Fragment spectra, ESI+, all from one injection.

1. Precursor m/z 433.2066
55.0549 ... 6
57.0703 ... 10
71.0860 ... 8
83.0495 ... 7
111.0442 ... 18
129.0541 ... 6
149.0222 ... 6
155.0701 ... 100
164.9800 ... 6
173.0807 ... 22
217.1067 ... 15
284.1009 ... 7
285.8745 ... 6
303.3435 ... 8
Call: Tentatively 1,4,7,14,17,20-hexaoxacyclohexacosane-8,13,21,26-tetrone, O=C1CCCCC(=O)OCCOCCOC(=O)CCCCC(=O)OCCOCCO1 (C20H32O10, [M+H]+). Likely class: Carboxylic acids and derivatives. RT = 4.0 min.
Candidates for C20H32O10 [M+H]+, with the chance of each: 1,4,7,14,17,20-hexaoxacyclohexacosane-8,13,21,26-tetrone, O=C1CCCCC(=O)OCCOCCOC(=O)CCCCC(=O)OCCOCCO1: 0.62; none of these: 0.38
Peak formulas, by exact mass: 55.0549 = C4H7+; 57.0703 = C4H9+; 71.0860 = C5H11+; 83.0495 = C5H7O+; 111.0442 = C6H7O2+; 129.0541 = C6H9O3+; 155.0701 = C8H11O3+; 173.0807 = C8H13O4+; 217.1067 = C10H17O5+

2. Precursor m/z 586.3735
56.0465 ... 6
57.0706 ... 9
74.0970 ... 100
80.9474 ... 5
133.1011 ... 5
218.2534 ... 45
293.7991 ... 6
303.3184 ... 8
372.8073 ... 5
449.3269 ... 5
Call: Low-mass fragments fit 133.1011 C10H13+, 74.0970 C4H12N+. RT = 6.1 min

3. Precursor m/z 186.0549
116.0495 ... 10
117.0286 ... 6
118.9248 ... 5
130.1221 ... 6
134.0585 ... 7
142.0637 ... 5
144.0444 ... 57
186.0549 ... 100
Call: The ion is C11H8NO2+. This scan alone may not settle the call. RT = 3.3 min.
Peak formulas, by exact mass: 116.0495 = C8H6N+; 144.0444 = C9H6NO+; 186.0549 = C11H8NO2+ precursor

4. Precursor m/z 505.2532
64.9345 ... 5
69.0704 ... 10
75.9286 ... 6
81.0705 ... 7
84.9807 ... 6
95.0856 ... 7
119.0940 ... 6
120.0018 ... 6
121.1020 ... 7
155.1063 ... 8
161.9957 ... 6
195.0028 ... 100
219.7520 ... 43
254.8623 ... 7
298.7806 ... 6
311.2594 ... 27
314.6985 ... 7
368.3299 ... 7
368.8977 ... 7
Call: Probably LPG 16:1, C22H43O9P, as [M+Na]+. RT = 5.4 min.
Peak formulas, by exact mass: 69.0704 = C5H9+; 81.0705 = C6H9+; 95.0856 = C7H11+; 121.1020 = C9H13+; 155.1063 = C9H15O2+; 195.0028 = C3H9NaO6P+

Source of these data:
Source: Escherichia coli
Instrument: Q Exactive HF
Preparation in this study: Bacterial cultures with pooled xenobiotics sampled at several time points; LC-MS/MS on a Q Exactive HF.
Method: Q Exactive HF
Time: time point 1
Study: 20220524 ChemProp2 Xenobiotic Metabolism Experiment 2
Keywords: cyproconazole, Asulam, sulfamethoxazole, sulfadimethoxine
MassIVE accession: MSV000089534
